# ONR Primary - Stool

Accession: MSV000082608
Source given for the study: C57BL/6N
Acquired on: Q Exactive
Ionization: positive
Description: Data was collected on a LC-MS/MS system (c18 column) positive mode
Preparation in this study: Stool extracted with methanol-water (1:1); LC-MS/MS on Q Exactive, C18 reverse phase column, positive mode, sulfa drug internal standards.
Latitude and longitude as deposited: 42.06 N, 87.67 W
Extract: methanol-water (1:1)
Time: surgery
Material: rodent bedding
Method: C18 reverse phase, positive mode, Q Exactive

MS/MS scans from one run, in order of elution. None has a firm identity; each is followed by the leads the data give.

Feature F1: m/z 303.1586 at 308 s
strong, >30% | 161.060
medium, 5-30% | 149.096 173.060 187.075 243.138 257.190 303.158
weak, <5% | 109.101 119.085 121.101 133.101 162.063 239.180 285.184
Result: Likely formula C18H22O4 ([M+H]+, ion C18H23O4+). Confidence 0.75.
Possible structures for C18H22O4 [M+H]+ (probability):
COC(=O)C1(C)CCCC2(C)c3ccc(O)cc3C(=O)CC12 (10%)
COC(=O)C1(C)CCCC2(C)c3cc(O)c(O)cc3C=CC12 (8%)
COC(=O)C1(C)CCCC2(C)c3cc(O)ccc3C(=O)CC12 (in silico) (3%)
something else (79%)
Peaks:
109.101 = C8H13+
121.101 = C9H13+
149.096 = C10H13O+
161.060 = C10H9O2+
173.060 = C11H9O2+
187.075 = C12H11O2+
243.138 = C16H19O2+ (C2H4O2 lost)
303.158 = precursor

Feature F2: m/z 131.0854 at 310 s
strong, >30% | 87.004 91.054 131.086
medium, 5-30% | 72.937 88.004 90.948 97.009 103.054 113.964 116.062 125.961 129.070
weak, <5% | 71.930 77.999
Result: Ion formula probably C10H11+.

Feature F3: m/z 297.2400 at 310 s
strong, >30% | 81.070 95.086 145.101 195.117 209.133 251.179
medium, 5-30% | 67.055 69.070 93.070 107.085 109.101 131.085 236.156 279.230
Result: Likely inorganic or metal-containing ion. This scan alone may not settle the call. Confidence 0.78.

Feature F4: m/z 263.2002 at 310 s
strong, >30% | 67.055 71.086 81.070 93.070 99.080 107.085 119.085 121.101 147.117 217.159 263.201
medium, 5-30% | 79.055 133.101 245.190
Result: Tentatively the lipid FA 17:3;O (C17H28O3, [M+H-H2O]+). Confidence 0.54.
Peaks:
67.055 = C5H7+
71.086 = C5H11+
79.055 = C6H7+
81.070 = C6H9+
93.070 = C7H9+
99.080 = C6H11O+
107.085 = C8H11+
119.085 = C9H11+
121.101 = C9H13+
133.101 = C10H13+
147.117 = C11H15+
217.159 = C15H21O+ (C2H6O lost)
245.190 = C17H25O+ (H2O lost)
263.201 = precursor

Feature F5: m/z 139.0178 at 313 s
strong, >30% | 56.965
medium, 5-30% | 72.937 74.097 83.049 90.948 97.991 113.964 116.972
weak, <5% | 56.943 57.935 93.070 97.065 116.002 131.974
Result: Likely inorganic or metal-containing ion. Confidence 0.80.

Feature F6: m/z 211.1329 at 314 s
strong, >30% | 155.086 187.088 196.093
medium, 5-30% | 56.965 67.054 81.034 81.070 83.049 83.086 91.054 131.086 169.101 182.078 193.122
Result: Likely formula C12H18O3 ([M+H]+, ion C12H19O3+).

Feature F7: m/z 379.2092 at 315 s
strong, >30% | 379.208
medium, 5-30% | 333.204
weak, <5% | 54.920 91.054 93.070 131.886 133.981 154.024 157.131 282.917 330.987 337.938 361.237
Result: Ion formula probably C19H32NaO6+. Confidence 0.88.
Peaks:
91.054 = C7H7+
93.070 = C7H9+
333.204 = C18H30NaO4+ (CH2O2 lost)
379.208 = precursor

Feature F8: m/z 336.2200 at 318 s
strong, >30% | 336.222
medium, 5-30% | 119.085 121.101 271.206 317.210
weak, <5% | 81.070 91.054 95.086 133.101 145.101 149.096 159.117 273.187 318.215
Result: By mass alone: 159.117 C12H15+, 145.101 C11H13+, 133.101 C10H13+, 121.101 C9H13+, 119.085 C9H11+, 95.086 C7H11+, 91.054 C7H7+, 81.070 C6H9+.

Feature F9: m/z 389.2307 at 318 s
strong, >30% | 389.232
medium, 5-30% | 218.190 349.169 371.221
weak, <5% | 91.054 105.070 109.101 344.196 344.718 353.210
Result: Mass differences fit H2O to 371.221, 2 H2O to 353.210. By mass alone: 109.101 C8H13+, 105.070 C8H9+, 91.054 C7H7+.

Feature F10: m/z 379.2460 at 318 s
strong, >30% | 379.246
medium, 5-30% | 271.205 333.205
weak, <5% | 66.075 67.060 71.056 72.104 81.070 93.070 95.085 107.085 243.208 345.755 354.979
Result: Mass differences fit C2H6O to 333.205. By mass alone: 107.085 C8H11+, 95.085 C7H11+, 93.070 C7H9+, 81.070 C6H9+.

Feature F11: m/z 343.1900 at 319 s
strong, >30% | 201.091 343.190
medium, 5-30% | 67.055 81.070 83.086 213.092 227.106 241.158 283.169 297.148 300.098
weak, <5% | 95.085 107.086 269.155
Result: Likely formula C21H26O4 ([M+H]+, ion C21H27O4+). Confidence 0.86.
Possible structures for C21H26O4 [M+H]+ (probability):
C=CC(=O)Oc1ccc2c(c1)C1(C)CCCC(C)(C(=O)OC)C1CC2 (7%)
CC(=O)OCC1(C)CCCC2(C)c3ccc(C(C)=O)cc3C(=O)CC12 (in silico) (7%)
COC(=O)C1(C)CCCC2(C)C3=C(C=C4OC(=O)C=C4CC3)CCC12 (6%)
COC(=O)C1(C)CCCC2(C)c3cc4c(c(C)c3CCC12)CC(=O)O4 (6%)
C=Cc1cc(OC)cc2c1C(=O)CC1C(C)(C(=O)OC)CCCC21C (4%)
something else (70%)
Peaks:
67.055 = C5H7+
81.070 = C6H9+
83.086 = C6H11+
95.085 = C7H11+
107.086 = C8H11+
201.091 = C13H13O2+
227.106 = C15H15O2+
241.158 = C17H21O+
283.169 = C19H23O2+ (C2H4O2 lost)
297.148 = C19H21O3+ (C2H6O lost)
343.190 = precursor

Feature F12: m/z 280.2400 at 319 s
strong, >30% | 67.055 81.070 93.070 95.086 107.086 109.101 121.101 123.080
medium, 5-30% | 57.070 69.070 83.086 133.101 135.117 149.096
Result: Ion formula probably C16H35KN+. This ion alone may not settle the call.

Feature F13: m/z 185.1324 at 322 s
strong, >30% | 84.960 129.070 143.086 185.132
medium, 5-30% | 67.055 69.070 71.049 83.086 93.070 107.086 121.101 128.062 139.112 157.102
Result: Ion formula probably C14H17+. Confidence 0.85.
Peaks:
67.055 = C5H7+
69.070 = C5H9+
83.086 = C6H11+
93.070 = C7H9+ (C7H8 lost)
107.086 = C8H11+ (C6H6 lost)
121.101 = C9H13+ (C5H4 lost)
128.062 = C10H8+•
129.070 = C10H9+ (C4H8 lost)
143.086 = C11H11+ (C3H6 lost)
157.102 = C12H13+ (C2H4 lost)
185.132 = precursor

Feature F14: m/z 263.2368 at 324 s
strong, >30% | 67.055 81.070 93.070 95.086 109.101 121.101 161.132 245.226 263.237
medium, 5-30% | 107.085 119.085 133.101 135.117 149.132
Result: The ion is C18H31O+. Likely class: Fatty Acyls. Confidence 1.00.
Peaks:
67.055 = C5H7+
81.070 = C6H9+
93.070 = C7H9+
95.086 = C7H11+
107.085 = C8H11+
109.101 = C8H13+
119.085 = C9H11+
121.101 = C9H13+
133.101 = C10H13+
135.117 = C10H15+
149.132 = C11H17+
161.132 = C12H17+
245.226 = C18H29+ (H2O lost)
263.237 = precursor

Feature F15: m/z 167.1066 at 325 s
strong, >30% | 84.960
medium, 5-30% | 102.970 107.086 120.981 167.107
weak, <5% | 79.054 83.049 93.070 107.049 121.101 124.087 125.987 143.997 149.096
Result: Ion formula probably C10H15O2+. Some main peaks are unassigned, so the spectrum may be mixed.

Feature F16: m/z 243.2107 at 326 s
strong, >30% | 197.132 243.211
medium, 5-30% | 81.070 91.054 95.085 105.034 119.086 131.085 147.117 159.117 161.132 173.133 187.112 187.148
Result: Ion formula probably C18H27+. Confidence 0.78.
Peaks:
81.070 = C6H9+
91.054 = C7H7+
95.085 = C7H11+
119.086 = C9H11+
131.085 = C10H11+
147.117 = C11H15+ (C7H12 lost)
159.117 = C12H15+ (C6H12 lost)
161.132 = C12H17+ (C6H10 lost)
173.133 = C13H17+ (C5H10 lost)
187.148 = C14H19+ (C4H8 lost)
243.211 = precursor

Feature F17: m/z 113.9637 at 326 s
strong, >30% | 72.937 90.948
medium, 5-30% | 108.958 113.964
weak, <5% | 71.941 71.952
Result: Reads as iron adduct ion (FeC2H4NO+). Confidence 0.97.

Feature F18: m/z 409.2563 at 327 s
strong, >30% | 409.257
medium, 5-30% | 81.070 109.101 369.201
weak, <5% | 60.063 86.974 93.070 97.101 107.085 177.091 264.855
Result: Ion formula probably C21H38NaO6+. This scan alone may not settle the call. Confidence 0.71.
Peaks:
81.070 = C6H9+
93.070 = C7H9+
97.101 = C7H13+
107.085 = C8H11+
109.101 = C8H13+
177.091 = C11H13O2+
409.257 = precursor

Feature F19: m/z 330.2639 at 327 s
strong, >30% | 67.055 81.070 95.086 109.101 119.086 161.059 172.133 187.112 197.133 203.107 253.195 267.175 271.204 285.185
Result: Ion formula probably C18H36NO4+.

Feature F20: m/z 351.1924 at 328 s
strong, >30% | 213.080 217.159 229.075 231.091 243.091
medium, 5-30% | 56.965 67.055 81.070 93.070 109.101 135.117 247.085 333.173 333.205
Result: By mass alone: 135.117 C10H15+, 109.101 C8H13+, 93.070 C7H9+, 81.070 C6H9+, 67.055 C5H7+.

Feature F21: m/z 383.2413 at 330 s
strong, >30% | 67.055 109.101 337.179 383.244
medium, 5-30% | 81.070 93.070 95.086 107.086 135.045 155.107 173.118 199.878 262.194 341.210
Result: Ion formula probably C21H35O6+. This scan alone may not settle the call. Confidence 0.56.
Peaks:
67.055 = C5H7+
81.070 = C6H9+
93.070 = C7H9+
95.086 = C7H11+
107.086 = C8H11+
109.101 = C8H13+
135.045 = C8H7O2+
155.107 = C9H15O2+
173.118 = C9H17O3+
383.244 = precursor

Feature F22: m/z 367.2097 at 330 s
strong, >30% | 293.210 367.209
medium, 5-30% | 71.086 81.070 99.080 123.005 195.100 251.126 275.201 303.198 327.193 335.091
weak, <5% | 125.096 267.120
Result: Mass differences fit C2H2O3 to 293.210. By mass alone: 125.096 C8H13O+, 99.080 C6H11O+, 81.070 C6H9+, 71.086 C5H11+.

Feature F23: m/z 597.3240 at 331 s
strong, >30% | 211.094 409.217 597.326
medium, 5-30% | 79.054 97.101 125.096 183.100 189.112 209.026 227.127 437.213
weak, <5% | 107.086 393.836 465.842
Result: Ion formula probably C29H50NaO11+. Confidence 0.85.
Peaks:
79.054 = C6H7+
97.101 = C7H13+
107.086 = C8H11+
125.096 = C8H13O+
183.100 = C8H16NaO3+
189.112 = C9H17O4+
211.094 = C9H16NaO4+
227.127 = C12H19O4+
597.326 = precursor

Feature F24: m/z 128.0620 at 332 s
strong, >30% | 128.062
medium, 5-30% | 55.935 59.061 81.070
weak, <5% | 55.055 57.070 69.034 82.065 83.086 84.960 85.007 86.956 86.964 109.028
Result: Likely inorganic or metal-containing ion. This scan alone may not settle the call. Confidence 0.78.

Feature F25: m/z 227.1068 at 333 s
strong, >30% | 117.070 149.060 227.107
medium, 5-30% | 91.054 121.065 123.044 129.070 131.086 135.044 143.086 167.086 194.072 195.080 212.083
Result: Tentatively Pinosylvin methyl ether, COc1cc(O)cc(C=Cc2ccccc2)c1 (C15H14O2, [M+H]+). Likely class: Stilbenes. Confidence 0.65.
Possible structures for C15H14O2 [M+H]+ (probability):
Pinosylvin methyl ether, COc1cc(O)cc(C=Cc2ccccc2)c1 (65%)
C=C1C(OC)=CC(=O)C1C=Cc1ccccc1 (4%)
5-methoxy-2-[(E)-2-phenylethenyl]phenol, COc1ccc(C=Cc2ccccc2)c(O)c1 (3%)
something else (28%)
Peaks:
91.054 = C7H7+
117.070 = C9H9+
121.065 = C8H9O+
123.044 = C7H7O2+
129.070 = C10H9+ (C5H6O2 lost)
131.086 = C10H11+ (C5H4O2 lost)
135.044 = C8H7O2+ (C7H8 lost)
143.086 = C11H11+ (C4H4O2 lost)
149.060 = C9H9O2+ (C6H6 lost)
167.086 = C13H11+ (C2H4O2 lost)
194.072 = C14H10O+•
195.080 = C14H11O+ (CH4O lost)
212.083 = C14H12O2+•
227.107 = precursor

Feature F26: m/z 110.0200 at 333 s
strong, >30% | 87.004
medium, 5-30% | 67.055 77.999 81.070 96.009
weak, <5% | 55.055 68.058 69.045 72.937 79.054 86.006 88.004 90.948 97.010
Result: No confident match or formula.

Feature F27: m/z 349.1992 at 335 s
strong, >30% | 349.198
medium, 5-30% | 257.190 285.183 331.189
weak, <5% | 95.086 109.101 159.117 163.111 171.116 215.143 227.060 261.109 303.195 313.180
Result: Likely formula C18H30O5 ([M+Na]+, ion C18H30NaO5+). This scan alone may not settle the call. Confidence 0.76.
Peaks:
95.086 = C7H11+
109.101 = C8H13+
159.117 = C12H15+
163.111 = C11H15O+
171.116 = C13H15+
215.143 = C15H19O+
257.190 = C18H25O+ (H5NaO4 lost)
261.109 = C13H18NaO4+ (C5H12O lost)
285.183 = C17H26NaO2+ (CH2O2 + H2O lost)
331.189 = C18H28NaO4+ (H2O lost)
349.198 = precursor

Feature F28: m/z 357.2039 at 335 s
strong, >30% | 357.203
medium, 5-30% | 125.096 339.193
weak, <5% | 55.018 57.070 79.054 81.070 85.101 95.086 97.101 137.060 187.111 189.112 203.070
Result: Ion formula probably C20H30NaO4+. Confidence 0.74.
Peaks:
55.018 = C3H3O+
57.070 = C4H9+
79.054 = C6H7+
81.070 = C6H9+
85.101 = C6H13+
95.086 = C7H11+
97.101 = C7H13+
125.096 = C8H13O+
137.060 = C8H9O2+
187.111 = C13H15O+
189.112 = C9H17O4+
203.070 = C12H11O3+
339.193 = C20H28NaO3+ (H2O lost)
357.203 = precursor

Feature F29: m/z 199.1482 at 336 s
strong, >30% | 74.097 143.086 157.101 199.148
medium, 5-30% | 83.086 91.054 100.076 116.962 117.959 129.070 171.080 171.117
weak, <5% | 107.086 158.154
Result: Ion formula probably C15H19+. Confidence 0.64.
Peaks:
83.086 = C6H11+
91.054 = C7H7+
107.086 = C8H11+ (C7H8 lost)
129.070 = C10H9+ (C5H10 lost)
143.086 = C11H11+ (C4H8 lost)
157.101 = C12H13+ (C3H6 lost)
171.117 = C13H15+ (C2H4 lost)
199.148 = precursor
